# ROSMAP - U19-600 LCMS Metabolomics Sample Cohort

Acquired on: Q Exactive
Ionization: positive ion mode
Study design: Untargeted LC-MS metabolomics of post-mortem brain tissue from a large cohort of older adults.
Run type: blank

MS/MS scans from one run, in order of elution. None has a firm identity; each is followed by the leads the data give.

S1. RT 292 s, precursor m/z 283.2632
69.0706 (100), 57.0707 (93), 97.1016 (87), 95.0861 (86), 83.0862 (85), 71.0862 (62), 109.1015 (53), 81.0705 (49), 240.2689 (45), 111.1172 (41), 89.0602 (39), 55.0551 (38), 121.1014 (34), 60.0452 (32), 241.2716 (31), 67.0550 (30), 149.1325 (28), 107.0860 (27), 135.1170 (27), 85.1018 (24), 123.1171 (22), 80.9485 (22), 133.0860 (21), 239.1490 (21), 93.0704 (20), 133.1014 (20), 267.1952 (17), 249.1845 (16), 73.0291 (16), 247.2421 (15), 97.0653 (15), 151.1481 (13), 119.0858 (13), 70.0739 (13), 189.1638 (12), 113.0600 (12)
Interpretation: Likely formula C18H34O2 ([M+H]+, ion C18H35O2+). (p = 0.78).
Peak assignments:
- 247.2421 C18H31+ loss of 2 H2O
- 151.1481 C11H19+ loss of C7H16O2
- 149.1325 C11H17+ loss of C7H18O2
- 135.1170 C10H15+ loss of C8H20O2
- 133.1014 C10H13+ loss of C8H22O2
- 123.1171 C9H15+ loss of C9H20O2
- 121.1014 C9H13+ loss of C9H22O2
- 119.0858 C9H11+ loss of C9H24O2
- 113.0600 C6H9O2+ loss of C12H26
- 111.1172 C8H15+ loss of C10H20O2
- 109.1015 C8H13+ loss of C10H22O2
- 107.0860 C8H11+ loss of C10H24O2
- 97.1016 C7H13+ loss of C11H22O2
- 97.0653 C6H9O+ loss of C12H26O
- 95.0861 C7H11+ loss of C11H24O2
- 93.0704 C7H9+ loss of C11H26O2
- 85.1018 C6H13+ loss of C12H22O2
- 83.0862 C6H11+
- 81.0705 C6H9+
- 73.0291 C3H5O2+
- 71.0862 C5H11+
- 69.0706 C5H9+
- 67.0550 C5H7+
- 57.0707 C4H9+
- 55.0551 C4H7+

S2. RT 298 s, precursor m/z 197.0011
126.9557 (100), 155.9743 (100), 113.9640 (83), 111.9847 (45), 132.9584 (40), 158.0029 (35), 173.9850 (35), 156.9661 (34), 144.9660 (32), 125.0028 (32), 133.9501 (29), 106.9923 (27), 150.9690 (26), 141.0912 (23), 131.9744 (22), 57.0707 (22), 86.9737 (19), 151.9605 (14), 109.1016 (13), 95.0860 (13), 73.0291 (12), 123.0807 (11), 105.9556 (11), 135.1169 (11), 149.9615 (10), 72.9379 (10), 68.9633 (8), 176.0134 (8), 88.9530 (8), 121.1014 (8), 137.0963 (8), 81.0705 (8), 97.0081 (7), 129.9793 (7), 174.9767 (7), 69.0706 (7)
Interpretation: Likely inorganic or metal-containing ion. (p = 0.80)

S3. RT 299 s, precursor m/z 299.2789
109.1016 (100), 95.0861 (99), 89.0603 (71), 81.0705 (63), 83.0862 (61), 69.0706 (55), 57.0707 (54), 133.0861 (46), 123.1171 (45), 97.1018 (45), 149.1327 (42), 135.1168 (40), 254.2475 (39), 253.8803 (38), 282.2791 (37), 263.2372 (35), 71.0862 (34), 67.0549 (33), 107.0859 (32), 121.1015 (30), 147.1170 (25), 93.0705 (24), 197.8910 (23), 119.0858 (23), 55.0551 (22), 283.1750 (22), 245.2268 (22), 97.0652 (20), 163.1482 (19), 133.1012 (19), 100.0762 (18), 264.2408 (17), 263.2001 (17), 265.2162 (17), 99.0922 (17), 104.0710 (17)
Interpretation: By mass alone: 99.0922 C5H11N2+, 97.1018 C7H13+, 97.0652 C6H9O+, 95.0861 C7H11+, 93.0705 C7H9+, 89.0603 C4H9O2+, 83.0862 C6H11+, 81.0705 C6H9+, 71.0862 C5H11+, 69.0706 C5H9+, 67.0549 C5H7+, 57.0707 C4H9+. Commonly read as 89.0603 (polyethylene glycol unit), though other structures fit.

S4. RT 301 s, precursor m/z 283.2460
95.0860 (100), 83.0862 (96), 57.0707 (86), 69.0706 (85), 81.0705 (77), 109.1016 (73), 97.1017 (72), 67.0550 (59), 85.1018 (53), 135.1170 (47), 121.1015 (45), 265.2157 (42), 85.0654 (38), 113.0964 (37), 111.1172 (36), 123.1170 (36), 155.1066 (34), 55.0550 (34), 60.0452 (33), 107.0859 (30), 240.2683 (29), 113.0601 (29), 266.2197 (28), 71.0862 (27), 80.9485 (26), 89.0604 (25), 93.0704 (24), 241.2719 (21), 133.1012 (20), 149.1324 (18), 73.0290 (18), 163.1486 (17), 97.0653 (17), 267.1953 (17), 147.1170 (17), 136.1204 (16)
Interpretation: Ion formula C17H32NO2+; adduct and structure open. What was isolated is the M+1 isotope of that ion. (p = 0.93)

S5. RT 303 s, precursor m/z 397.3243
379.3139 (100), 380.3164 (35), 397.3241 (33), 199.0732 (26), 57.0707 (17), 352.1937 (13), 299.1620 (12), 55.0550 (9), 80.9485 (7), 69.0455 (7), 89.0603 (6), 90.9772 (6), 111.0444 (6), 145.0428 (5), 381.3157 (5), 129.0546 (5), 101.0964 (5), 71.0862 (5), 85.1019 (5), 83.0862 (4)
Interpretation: Losses from the precursor: H2O to 379.3139. By mass alone: 111.0444 C6H7O2+, 89.0603 C4H9O2+, 69.0455 C3H5N2+, 55.0550 C4H7+.

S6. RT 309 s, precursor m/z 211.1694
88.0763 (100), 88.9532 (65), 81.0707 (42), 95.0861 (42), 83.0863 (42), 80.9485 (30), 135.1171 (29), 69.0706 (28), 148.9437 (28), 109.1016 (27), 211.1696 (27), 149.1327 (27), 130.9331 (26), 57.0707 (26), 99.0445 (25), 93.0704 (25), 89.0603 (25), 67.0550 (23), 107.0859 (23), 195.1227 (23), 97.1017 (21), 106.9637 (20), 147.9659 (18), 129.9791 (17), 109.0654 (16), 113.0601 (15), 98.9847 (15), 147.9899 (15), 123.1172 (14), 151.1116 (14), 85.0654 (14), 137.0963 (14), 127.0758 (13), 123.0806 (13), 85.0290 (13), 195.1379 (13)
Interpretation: Ion formula C13H23O2+; adduct and structure open. (p = 0.95).
Peak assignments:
- 211.1696 C13H23O2+ precursor
- 195.1379 C12H19O2+ loss of CH4
- 151.1116 C10H15O+ loss of C3H8O
- 149.1327 C11H17+ loss of C2H6O2
- 137.0963 C9H13O+ loss of C4H10O
- 135.1171 C10H15+ loss of C3H8O2
- 127.0758 C7H11O2+ loss of C6H12
- 123.1172 C9H15+ loss of C4H8O2
- 123.0806 C8H11O+ loss of C5H12O
- 113.0601 C6H9O2+ loss of C7H14
- 109.1016 C8H13+ loss of C5H10O2
- 109.0654 C7H9O+ loss of C6H14O
- 107.0859 C8H11+ loss of C5H12O2
- 99.0445 C5H7O2+ loss of C8H16
- 97.1017 C7H13+ loss of C6H10O2
- 95.0861 C7H11+ loss of C6H12O2
- 93.0704 C7H9+ loss of C6H14O2
- 85.0654 C5H9O+ loss of C8H14O
- 85.0290 C4H5O2+ loss of C9H18
- 83.0863 C6H11+ loss of C7H12O2
- 81.0707 C6H9+ loss of C7H14O2
- 69.0706 C5H9+ loss of C8H14O2
- 67.0550 C5H7+ loss of C8H16O2
- 57.0707 C4H9+ loss of C9H14O2

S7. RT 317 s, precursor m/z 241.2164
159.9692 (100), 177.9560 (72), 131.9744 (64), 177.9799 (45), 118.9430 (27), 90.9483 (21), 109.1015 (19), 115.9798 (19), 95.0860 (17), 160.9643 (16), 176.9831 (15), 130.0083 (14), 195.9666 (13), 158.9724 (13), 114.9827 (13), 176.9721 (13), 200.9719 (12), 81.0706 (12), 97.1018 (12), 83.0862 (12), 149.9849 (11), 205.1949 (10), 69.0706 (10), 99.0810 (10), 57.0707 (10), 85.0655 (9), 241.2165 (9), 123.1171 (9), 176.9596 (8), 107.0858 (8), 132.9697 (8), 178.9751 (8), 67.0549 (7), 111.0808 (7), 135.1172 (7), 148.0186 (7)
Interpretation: Ion formula probably C15H29O2+. Much of the strong signal is not assigned to this ion.

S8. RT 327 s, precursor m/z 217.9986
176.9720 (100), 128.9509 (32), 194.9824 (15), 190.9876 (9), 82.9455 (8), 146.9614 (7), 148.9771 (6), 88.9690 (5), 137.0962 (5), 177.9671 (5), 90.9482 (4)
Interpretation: Likely inorganic or metal-containing ion. (p = 0.80)

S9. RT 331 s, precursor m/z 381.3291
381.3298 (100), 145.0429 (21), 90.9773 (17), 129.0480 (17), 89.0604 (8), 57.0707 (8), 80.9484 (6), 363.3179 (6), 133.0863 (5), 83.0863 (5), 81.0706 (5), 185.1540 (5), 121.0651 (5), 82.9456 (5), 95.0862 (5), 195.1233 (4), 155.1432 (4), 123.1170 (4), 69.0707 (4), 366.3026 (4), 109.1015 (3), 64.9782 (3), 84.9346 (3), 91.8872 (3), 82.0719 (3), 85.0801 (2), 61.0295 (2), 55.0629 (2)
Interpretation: By mass alone: 155.1432 C10H19O+, 133.0863 C6H13O3+, 123.1170 C9H15+, 121.0651 C8H9O+, 109.1015 C8H13+, 95.0862 C7H11+, 89.0604 C4H9O2+, 83.0863 C6H11+, 81.0706 C6H9+, 69.0707 C5H9+. Commonly read as 133.0863 (polyethylene glycol unit), 89.0604 (polyethylene glycol unit), though other structures fit.

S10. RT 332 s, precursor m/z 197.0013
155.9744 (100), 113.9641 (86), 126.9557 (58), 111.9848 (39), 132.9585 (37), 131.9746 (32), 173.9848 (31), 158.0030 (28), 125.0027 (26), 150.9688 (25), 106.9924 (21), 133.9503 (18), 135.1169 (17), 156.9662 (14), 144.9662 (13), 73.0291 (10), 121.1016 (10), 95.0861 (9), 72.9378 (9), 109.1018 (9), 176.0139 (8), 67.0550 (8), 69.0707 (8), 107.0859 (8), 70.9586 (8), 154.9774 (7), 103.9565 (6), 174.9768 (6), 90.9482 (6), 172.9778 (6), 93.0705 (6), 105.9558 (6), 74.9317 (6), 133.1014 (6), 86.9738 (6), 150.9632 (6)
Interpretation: Likely inorganic or metal-containing ion. (p = 0.80)

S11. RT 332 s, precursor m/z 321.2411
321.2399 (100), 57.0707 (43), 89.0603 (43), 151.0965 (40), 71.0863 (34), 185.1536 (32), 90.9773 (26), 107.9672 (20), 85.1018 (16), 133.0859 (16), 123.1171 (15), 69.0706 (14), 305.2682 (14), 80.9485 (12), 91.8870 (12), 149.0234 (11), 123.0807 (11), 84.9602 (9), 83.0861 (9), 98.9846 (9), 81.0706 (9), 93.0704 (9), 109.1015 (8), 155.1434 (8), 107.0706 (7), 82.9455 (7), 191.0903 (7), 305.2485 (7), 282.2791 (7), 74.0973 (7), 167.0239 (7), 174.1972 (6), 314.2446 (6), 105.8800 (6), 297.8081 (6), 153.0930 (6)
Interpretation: Ion formula probably C18H34NaO3+. This scan alone may not settle the call. (p = 0.52).
Peak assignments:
- 321.2399 C18H34NaO3+ precursor
- 185.1536 C11H21O2+ loss of C7H13NaO
- 155.1434 C10H19O+ loss of C8H15NaO2
- 123.1171 C9H15+ loss of C9H19NaO3
- 123.0807 C8H11O+ loss of C10H23NaO2
- 109.1015 C8H13+
- 107.0706 C4H11O3+
- 93.0704 C7H9+
- 85.1018 C6H13+
- 83.0861 C6H11+
- 81.0706 C6H9+
- 71.0863 C5H11+
- 69.0706 C5H9+
- 57.0707 C4H9+

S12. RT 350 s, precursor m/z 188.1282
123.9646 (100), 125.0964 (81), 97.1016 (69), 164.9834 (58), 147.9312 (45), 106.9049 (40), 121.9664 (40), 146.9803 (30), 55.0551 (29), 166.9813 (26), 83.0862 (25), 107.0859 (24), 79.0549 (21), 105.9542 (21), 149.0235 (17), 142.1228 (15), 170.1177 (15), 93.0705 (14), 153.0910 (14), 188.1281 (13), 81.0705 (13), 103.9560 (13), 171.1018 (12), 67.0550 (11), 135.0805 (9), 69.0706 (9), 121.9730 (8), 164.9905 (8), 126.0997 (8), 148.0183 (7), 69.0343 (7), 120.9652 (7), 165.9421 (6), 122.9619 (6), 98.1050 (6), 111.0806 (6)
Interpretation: Ion formula C9H18NO3+; adduct and structure open. Much of the strong signal is not assigned to this ion.

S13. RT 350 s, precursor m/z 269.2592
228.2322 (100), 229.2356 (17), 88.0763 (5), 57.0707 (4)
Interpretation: Ion formula probably C16H33N2O+. This spectrum alone may not be enough to confirm it. (p = 0.62).
Peak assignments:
- 228.2322 C14H30NO+ loss of C2H3N
- 88.0763 C4H10NO+ loss of C12H23N
- 57.0707 C4H9+

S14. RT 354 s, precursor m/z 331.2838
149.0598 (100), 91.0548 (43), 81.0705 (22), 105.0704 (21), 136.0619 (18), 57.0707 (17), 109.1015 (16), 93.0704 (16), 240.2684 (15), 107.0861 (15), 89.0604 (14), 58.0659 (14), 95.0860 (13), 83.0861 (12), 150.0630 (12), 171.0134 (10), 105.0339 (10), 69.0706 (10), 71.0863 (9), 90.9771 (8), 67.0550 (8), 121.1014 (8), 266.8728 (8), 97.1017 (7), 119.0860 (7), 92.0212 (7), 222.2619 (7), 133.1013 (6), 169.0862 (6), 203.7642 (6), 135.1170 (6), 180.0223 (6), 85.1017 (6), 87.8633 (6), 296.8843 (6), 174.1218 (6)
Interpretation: Ion formula probably C19H39O4+. (p = 0.83).
Peak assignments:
- 135.1170 C10H15+ loss of C9H24O4
- 133.1013 C10H13+ loss of C9H26O4
- 121.1014 C9H13+
- 119.0860 C9H11+
- 109.1015 C8H13+
- 107.0861 C8H11+
- 105.0704 C8H9+
- 97.1017 C7H13+
- 95.0860 C7H11+
- 93.0704 C7H9+
- 91.0548 C7H7+
- 85.1017 C6H13+
- 83.0861 C6H11+
- 81.0705 C6H9+
- 71.0863 C5H11+
- 69.0706 C5H9+
- 67.0550 C5H7+
- 57.0707 C4H9+

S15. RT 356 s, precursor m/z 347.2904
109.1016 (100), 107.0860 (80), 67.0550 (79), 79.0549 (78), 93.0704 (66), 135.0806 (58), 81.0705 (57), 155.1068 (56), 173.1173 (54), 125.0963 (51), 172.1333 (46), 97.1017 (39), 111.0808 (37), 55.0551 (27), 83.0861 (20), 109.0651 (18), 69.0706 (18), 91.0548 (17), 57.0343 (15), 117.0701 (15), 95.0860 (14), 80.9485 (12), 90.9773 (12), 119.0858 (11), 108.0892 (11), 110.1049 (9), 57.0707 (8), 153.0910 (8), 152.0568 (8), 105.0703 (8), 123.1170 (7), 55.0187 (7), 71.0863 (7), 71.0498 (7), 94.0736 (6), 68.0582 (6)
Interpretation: Ion formula probably C18H39N2O4+. (p = 0.56).
Peak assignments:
- 173.1173 C9H17O3+ loss of C9H22N2O
- 172.1333 C9H18NO2+ loss of C9H21NO2
- 155.1068 C9H15O2+ loss of C9H24N2O2
- 153.0910 C9H13O2+ loss of C9H26N2O2
- 135.0806 C9H11O+
- 125.0963 C8H13O+
- 123.1170 C9H15+
- 119.0858 C9H11+
- 117.0701 C9H9+
- 111.0808 C7H11O+
- 109.1016 C8H13+
- 109.0651 C7H9O+
- 107.0860 C8H11+
- 105.0703 C8H9+
- 97.1017 C7H13+
- 95.0860 C7H11+
- 93.0704 C7H9+
- 91.0548 C7H7+
- 83.0861 C6H11+
- 81.0705 C6H9+
- 79.0549 C6H7+
- 71.0863 C5H11+
- 71.0498 C4H7O+
- 69.0706 C5H9+
- 67.0550 C5H7+
- 57.0707 C4H9+
- 57.0343 C3H5O+
- 55.0551 C4H7+
- 55.0187 C3H3O+

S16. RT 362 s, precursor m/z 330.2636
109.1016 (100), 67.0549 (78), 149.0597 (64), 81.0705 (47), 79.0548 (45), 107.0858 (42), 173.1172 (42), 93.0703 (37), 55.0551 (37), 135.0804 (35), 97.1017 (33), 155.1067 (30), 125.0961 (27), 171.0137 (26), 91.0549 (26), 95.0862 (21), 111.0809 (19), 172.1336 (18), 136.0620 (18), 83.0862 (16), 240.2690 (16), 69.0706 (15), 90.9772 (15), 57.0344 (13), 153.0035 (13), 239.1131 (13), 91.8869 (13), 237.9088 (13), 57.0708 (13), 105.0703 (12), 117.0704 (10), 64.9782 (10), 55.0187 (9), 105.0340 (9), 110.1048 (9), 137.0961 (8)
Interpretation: Likely formula C18H32O4 ([M+NH4]+, ion C18H36NO4+). (p = 0.81).
Peak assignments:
- 240.2690 C16H34N+ loss of C2H2O4
- 173.1172 C9H17O3+ loss of C9H19NO
- 172.1336 C9H18NO2+ loss of C9H18O2
- 155.1067 C9H15O2+ loss of C9H21NO2
- 149.0597 C9H9O2+ loss of C9H27NO2
- 137.0961 C9H13O+ loss of C9H23NO3
- 135.0804 C9H11O+ loss of C9H25NO3
- 125.0961 C8H13O+
- 117.0704 C9H9+
- 111.0809 C7H11O+
- 109.1016 C8H13+
- 107.0858 C8H11+
- 105.0703 C8H9+
- 105.0340 C7H5O+
- 97.1017 C7H13+
- 95.0862 C7H11+
- 93.0703 C7H9+
- 91.0549 C7H7+
- 83.0862 C6H11+
- 81.0705 C6H9+
- 79.0548 C6H7+
- 69.0706 C5H9+
- 67.0549 C5H7+
- 57.0708 C4H9+
- 57.0344 C3H5O+
- 55.0551 C4H7+
- 55.0187 C3H3O+
